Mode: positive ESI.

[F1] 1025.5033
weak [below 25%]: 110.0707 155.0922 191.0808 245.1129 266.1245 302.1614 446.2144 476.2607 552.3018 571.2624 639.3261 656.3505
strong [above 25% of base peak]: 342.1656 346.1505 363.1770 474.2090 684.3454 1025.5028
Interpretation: By mass alone: 155.0922 C6H11N4O+, 110.0707 C5H8N3+. It comes off at 3.2 min.

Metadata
Sample origin: Burkholderia
Instrument: Orbitrap ID-X
Preparation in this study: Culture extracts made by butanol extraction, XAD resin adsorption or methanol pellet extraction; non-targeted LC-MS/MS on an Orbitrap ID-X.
Sample metadata: medium: M20; method: Orbitrap ID-X LC-MS/MS; extract: XAD resin
Study: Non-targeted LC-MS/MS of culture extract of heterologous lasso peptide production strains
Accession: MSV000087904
